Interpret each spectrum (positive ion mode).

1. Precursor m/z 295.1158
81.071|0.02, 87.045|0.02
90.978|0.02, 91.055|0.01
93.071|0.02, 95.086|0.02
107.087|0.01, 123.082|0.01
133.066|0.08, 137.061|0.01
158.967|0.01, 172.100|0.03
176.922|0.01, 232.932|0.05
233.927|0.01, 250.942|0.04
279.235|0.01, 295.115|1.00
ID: Tentative composition C13H20NaO6+. Another ion of the same compound would help confirm this. Retention 267 s.

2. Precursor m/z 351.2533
79.055|0.24 [C6H7+], 81.070|0.28 [C6H9+]
91.055|0.24 [C7H7+], 93.070|0.45 [C7H9+]
95.086|0.33 [C7H11+], 105.071|0.38
107.086|0.36 [C8H11+], 119.086|0.41 [C9H11+]
121.101|0.46 [C9H13+], 133.101|0.49 [C10H13+]
135.117|0.30 [C10H15+], 147.117|0.55 [C11H15+]
159.119|0.23, 161.132|0.41 [C12H17+ (loss of C9H18O4)]
175.148|0.26 [C13H19+ (loss of C8H16O4)], 241.195|0.32 [C18H25+ (loss of C3H10O4)]
259.206|1.00 [C18H27O+ (loss of C3H8O3)], 351.253|0.42 [C21H35O4+ precursor]
ID: Likely formula C21H34O4 ([M+H]+, ion C21H35O4+). Estimated probability 0.92. Retention 263 s.

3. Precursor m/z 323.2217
81.071|0.21, 97.102|0.14 [C7H13+]
105.071|0.08, 107.087|0.08
109.103|0.08, 111.044|1.00 [C6H7O2+]
119.086|0.10 [C9H11+], 123.082|0.08
125.096|0.26 [C8H13O+ (loss of C11H18O3)], 137.096|0.72 [C9H13O+ (loss of C10H18O3)]
138.101|0.07, 165.093|0.11
189.115|0.13, 273.184|0.21 [C18H25O2+ (loss of CH6O2)]
291.195|0.36 [C18H27O3+ (loss of CH4O)], 292.199|0.10
305.216|0.09, 323.222|0.24 [C19H31O4+ precursor]
ID: Tentatively the lipid FA 18:4;O2 methyl ester (C19H30O4, [M+H]+). Estimated probability 0.52. Retention 267 s.

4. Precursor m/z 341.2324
79.055|0.13 [C6H7+], 81.070|0.38 [C6H9+]
83.086|0.15 [C6H11+], 93.071|0.13
97.102|0.54 [C7H13+], 107.086|0.19 [C8H11+]
111.044|0.26 [C6H7O2+], 119.087|0.16
121.101|0.12 [C9H13+], 123.081|0.49 [C8H11O+]
125.096|0.69 [C8H13O+], 137.096|0.37 [C9H13O+]
163.112|0.15 [C11H15O+ (loss of C8H18O4)], 181.122|0.13 [C11H17O2+ (loss of C8H16O3)]
189.112|0.65 [C9H17O4+ (loss of C10H16O)], 273.185|0.34 [C18H25O2+ (loss of CH8O3)]
291.195|1.00 [C18H27O3+ (loss of CH6O2)], 292.199|0.22
ID: Tentatively the lipid FA 18:3;O3 methyl ester (C19H32O5, [M+H]+). Estimated probability 0.57. Retention 268 s.

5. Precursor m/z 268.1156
81.071|0.25, 87.045|0.53 [C4H7O2+ (loss of C7H12NNaO3)]
93.071|0.09 [C7H9+ (loss of C4H10NNaO5)], 95.087|0.10 [C7H11+ (loss of C4H8NNaO5)]
101.060|0.61 [C5H9O2+ (loss of C6H10NNaO3)], 107.087|0.15 [C8H11+ (loss of C3H8NNaO5)]
109.103|0.14, 121.102|0.15 [C9H13+ (loss of C2H6NNaO5)]
123.118|0.07, 133.067|0.46
135.118|0.06 [C10H15+ (loss of CH4NNaO5)], 172.099|0.62
173.102|0.07, 186.112|1.00 [C9H16NO3+ (loss of C2H3NaO2)]
187.118|0.18, 223.173|0.07
251.202|0.08, 268.119|0.23 [C11H19NNaO5+ precursor]
ID: Tentative composition C11H19NNaO5+. Another ion of the same compound would help confirm this. Estimated probability 0.73. Retention 277 s.

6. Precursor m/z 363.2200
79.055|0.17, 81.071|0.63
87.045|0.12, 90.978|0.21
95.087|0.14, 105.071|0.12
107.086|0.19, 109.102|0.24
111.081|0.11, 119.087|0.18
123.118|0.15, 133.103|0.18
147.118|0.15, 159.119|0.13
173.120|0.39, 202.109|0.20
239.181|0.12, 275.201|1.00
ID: Fragments with one fitting formula: 147.118 C11H15+, 123.118 C9H15+, 119.087 C9H11+, 111.081 C7H11O+, 107.086 C8H11+, 105.071 C8H9+, 87.045 C4H7O2+. Formula: undetermined. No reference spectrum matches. Retention 274 s.

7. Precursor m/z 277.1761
86.061|0.04, 87.045|0.58 [C4H7O2+ (loss of C8H18N2O3)]
88.049|0.04, 91.056|0.02
93.071|0.01, 105.071|0.01
121.103|0.02, 130.088|0.03
149.025|0.03, 158.081|0.06 [C7H12NO3+ (loss of C5H13NO2)]
172.076|0.03, 172.097|1.00 [C8H14NO3+ (loss of C4H11NO2)]
173.103|0.11, 219.060|0.03
232.122|0.03, 233.136|0.03
ID: Tentative composition C12H25N2O5+. Estimated probability 0.90. Retention 262 s.

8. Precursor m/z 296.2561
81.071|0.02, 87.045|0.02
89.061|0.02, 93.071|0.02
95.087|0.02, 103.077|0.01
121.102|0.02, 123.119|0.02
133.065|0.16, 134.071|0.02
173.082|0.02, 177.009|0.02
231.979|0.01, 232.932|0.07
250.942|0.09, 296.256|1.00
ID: Tentative composition C16H35NNaO2+. Another ion of the same compound would help confirm this. Retention 263 s.

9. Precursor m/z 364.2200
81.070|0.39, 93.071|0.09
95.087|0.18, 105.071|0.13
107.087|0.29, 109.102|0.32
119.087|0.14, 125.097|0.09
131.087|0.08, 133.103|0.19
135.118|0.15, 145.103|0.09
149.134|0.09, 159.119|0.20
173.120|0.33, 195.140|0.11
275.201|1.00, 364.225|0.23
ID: Fragments with one fitting formula: 135.118 C10H15+, 119.087 C9H11+, 109.102 C8H13+, 105.071 C8H9+, 81.070 C6H9+. Formula: undetermined. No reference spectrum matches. Retention 273 s.

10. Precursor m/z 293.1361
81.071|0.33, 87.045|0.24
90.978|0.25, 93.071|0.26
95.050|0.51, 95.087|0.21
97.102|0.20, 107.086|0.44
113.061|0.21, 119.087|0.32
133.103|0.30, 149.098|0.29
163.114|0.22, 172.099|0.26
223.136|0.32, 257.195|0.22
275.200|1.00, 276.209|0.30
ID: Fragments with one fitting formula: 107.086 C8H11+, 95.050 C6H7O+. Formula: undetermined. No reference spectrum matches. Retention 278 s.

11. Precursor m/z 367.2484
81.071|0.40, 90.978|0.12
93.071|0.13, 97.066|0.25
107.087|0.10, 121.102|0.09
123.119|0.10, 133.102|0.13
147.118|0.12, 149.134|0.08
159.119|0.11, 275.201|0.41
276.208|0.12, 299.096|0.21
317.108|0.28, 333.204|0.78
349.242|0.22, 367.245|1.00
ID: Fragments with one fitting formula: 147.118 C11H15+, 133.102 C10H13+, 121.102 C9H13+. Formula: undetermined. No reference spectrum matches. Retention 271 s.

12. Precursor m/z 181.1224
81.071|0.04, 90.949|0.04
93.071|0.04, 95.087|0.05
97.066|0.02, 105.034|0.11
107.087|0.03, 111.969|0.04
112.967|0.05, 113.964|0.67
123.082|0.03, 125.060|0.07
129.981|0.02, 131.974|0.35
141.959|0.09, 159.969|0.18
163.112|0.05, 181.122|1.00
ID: The ion is C11H17O2+. A better scan would help confirm this. Much of the strong signal is not assigned to this ion. Retention 271 s.

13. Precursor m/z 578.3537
81.070|0.21 [C6H9+], 83.087|0.09
93.071|0.07, 95.086|0.10 [C7H11+]
105.071|0.09, 109.065|0.17 [C7H9O+]
119.087|0.10, 133.102|0.10 [C10H13+]
145.103|0.08, 147.117|0.12 [C11H15+]
149.135|0.09, 275.200|0.57 [C18H27O2+]
276.209|0.10 [C18H28O2+•], 349.237|1.00
350.241|0.25, 367.256|0.09
381.264|0.37 [C22H37O5+ (loss of C6H15NO6)], 382.273|0.07 [C25H36NO2+ (loss of C3H16O9)]
ID: Likely formula C28H48O11 ([M+NH4]+, ion C28H52NO11+). Estimated probability 0.93. Retention 265 s.

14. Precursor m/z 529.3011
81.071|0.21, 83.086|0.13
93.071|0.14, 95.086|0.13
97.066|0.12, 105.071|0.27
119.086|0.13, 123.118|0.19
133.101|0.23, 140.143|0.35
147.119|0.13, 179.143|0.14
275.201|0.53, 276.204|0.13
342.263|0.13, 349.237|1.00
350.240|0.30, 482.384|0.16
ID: Precursor loses C6H12O6 to 349.237. Fragments with one fitting formula: 140.143 C9H18N+, 133.101 C10H13+, 119.086 C9H11+, 95.086 C7H11+, 83.086 C6H11+, 81.071 C6H9+. Formula: undetermined. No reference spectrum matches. Retention 264 s.

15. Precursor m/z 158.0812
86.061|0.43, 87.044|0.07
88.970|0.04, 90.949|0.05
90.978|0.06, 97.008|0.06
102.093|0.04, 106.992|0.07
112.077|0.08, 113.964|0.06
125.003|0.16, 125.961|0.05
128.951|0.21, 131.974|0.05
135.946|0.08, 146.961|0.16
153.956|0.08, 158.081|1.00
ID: The ion is C7H12NO3+. Another ion of the same compound would help confirm this. Retention 269 s.

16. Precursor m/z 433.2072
83.051|0.06, 101.061|0.02
105.071|0.05, 111.046|0.14
113.061|0.02, 123.118|0.02
127.077|0.05, 129.056|0.05
155.070|1.00 [C8H11O3+], 156.076|0.10
173.081|0.19 [C8H13O4+], 199.098|0.01
217.110|0.13, 261.137|0.02
345.157|0.02, 389.181|0.08 [C18H29O9+ (loss of C2H4O)]
390.189|0.02, 433.206|0.36 [C20H33O10+ precursor]
ID: Tentatively 1,4,7,14,17,20-hexaoxacyclohexacosane-8,13,21,26-tetrone, O=C1CCCCC(=O)OCCOCCOC(=O)CCCCC(=O)OCCOCCO1 or a related isomer (C20H32O10, [M+H]+). Class: Carboxylic acids and derivatives. A better scan would help confirm this. Estimated probability 0.50. Retention 268 s.
Candidates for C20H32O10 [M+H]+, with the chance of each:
  1,4,7,14,17,20-hexaoxacyclohexacosane-8,13,21,26-tetrone, O=C1CCCCC(=O)OCCOCCOC(=O)CCCCC(=O)OCCOCCO1, p=30%
  none of these, p=70%

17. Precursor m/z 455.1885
81.071|0.01, 87.933|0.01
109.103|0.01, 123.118|0.01
133.065|0.12 [C9H9O+], 413.275|0.01
455.188|1.00 [C20H32NaO10+ precursor]
ID: Tentatively 1,4,7,14,17,20-hexaoxacyclohexacosane-8,13,21,26-tetrone, O=C1CCCCC(=O)OCCOCCOC(=O)CCCCC(=O)OCCOCCO1 (C20H32O10, [M+Na]+). Class: Carboxylic acids and derivatives. Another ion of the same compound would help confirm this. Estimated probability 0.61. Retention 267 s.

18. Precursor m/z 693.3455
81.071|0.02 [C6H9+], 91.055|0.02 [C7H7+]
93.071|0.03 [C7H9+], 97.029|0.02 [C5H5O2+]
127.041|0.02, 193.125|0.02
465.211|0.16, 466.217|0.03
469.206|0.17, 470.217|0.03 [C23H34O10+•]
478.405|0.02, 693.344|1.00 [C34H54NaO13+ precursor]
ID: Tentative composition C34H54NaO13+. Estimated probability 0.63. Retention 266 s.

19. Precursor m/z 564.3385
79.056|0.44, 81.070|0.62 [C6H9+]
91.056|0.35, 93.070|0.52 [C7H9+]
95.087|0.46, 105.071|0.36
107.086|0.46 [C8H11+], 119.087|0.34
121.101|0.41 [C9H13+], 133.101|0.51 [C10H13+]
135.119|0.40, 147.119|0.38
149.135|0.47, 159.117|0.42 [C12H15+]
161.135|0.31, 259.206|0.62 [C18H27O+]
269.175|1.00 [C15H25O4+], 351.253|0.61 [C21H35O4+]
ID: Likely formula C27H46O11 ([M+NH4]+, ion C27H50NO11+). Estimated probability 0.80. Retention 268 s.

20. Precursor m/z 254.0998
87.045|0.55 [C4H7O2+ (loss of C6H10NNaO3)], 93.071|0.03
95.087|0.04, 101.060|0.08 [C5H9O2+ (loss of C5H8NNaO3)]
109.103|0.04, 121.103|0.04
158.083|0.03, 172.076|0.04
172.097|1.00 [C8H14NO3+ (loss of C2H3NaO2)], 173.100|0.13
186.112|0.13 [C9H16NO3+ (loss of CHNaO2)], 194.079|0.05 [C8H13NNaO3+ (loss of C2H4O2)]
195.141|0.04, 204.935|0.03
232.931|0.04, 237.188|0.03
250.939|0.05, 254.100|0.16 [C10H17NNaO5+ precursor]
ID: Tentatively 2-[acetyl(2-acetyloxyethyl)amino]ethyl acetate, CC(=O)OCCN(CCOC(C)=O)C(C)=O (C10H17NO5, [M+Na]+). Estimated probability 0.63. Retention 269 s.
Candidates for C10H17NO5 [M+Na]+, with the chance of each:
  2-[acetyl(2-acetyloxyethyl)amino]ethyl acetate, CC(=O)OCCN(CCOC(C)=O)C(C)=O, p=63%
  none of these, p=37%

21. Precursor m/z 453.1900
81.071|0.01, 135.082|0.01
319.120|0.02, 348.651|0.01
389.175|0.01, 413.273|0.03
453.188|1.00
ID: Tentative composition C24H30NaO7+. A better scan would help confirm this. Retention 277 s.

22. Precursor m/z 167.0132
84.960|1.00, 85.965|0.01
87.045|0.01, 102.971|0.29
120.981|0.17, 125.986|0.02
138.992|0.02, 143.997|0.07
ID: Reads as inorganic or metal-containing ion. Estimated probability 0.80. Retention 275 s.

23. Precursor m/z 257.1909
81.071|0.17, 93.070|0.18 [C7H9+ (loss of C11H16O)]
95.087|0.23, 105.071|0.15
107.087|0.18, 119.086|0.22 [C9H11+ (loss of C9H14O)]
121.101|1.00 [C9H13+ (loss of C9H12O)], 133.066|0.15
133.101|0.18 [C10H13+ (loss of C8H12O)], 135.081|0.39 [C9H11O+ (loss of C9H14)]
145.103|0.17, 157.102|0.19 [C12H13+ (loss of C6H12O)]
159.119|0.16, 173.133|0.25 [C13H17+ (loss of C5H8O)]
199.148|0.30 [C15H19+ (loss of C3H6O)], 223.172|0.13
239.183|0.14, 257.190|0.65 [C18H25O+ precursor]
ID: Tentative composition C18H25O+. A better scan would help confirm this. Estimated probability 0.74. Retention 278 s.
Candidates, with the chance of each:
  CC12CCC3C(C=C4C=CCCC43C)C1CCC2=O as [M+H]+, p=13%
  Nandrolone, CC12CCC3C4CCC(=O)C=C4CCC3C1CCC2O as [M+H-H2O]+, p=6%
  none of these, p=81%

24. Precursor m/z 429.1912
79.055|0.01, 81.034|0.08 [C5H5O+]
81.071|0.01, 83.051|0.03
91.055|0.01, 93.071|0.01
105.071|0.04, 107.087|0.03
111.046|0.03, 119.086|0.34 [C9H11+]
120.091|0.05, 123.081|0.01
129.056|0.03, 133.065|1.00 [C9H9O+]
134.070|0.11, 135.082|0.02
147.067|0.04, 279.126|0.01
ID: Tentative composition C24H29O7+. A better scan would help confirm this. Estimated probability 0.73. Retention 265 s.

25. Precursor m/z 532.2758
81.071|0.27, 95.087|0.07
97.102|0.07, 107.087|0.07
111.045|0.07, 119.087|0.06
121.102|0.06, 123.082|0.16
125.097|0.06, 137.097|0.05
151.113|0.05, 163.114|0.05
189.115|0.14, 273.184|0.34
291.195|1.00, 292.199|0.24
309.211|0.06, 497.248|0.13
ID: Fragments with one fitting formula: 121.102 C9H13+, 119.087 C9H11+, 97.102 C7H13+. Formula: undetermined. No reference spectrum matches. Retention 272 s.

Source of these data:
Organism or sample type: Zea mays
Mass spectrometer: Q-Exactive
Health: healthy
Method: Q-Exactive LC-MS/MS
Project: 3D-Maize I
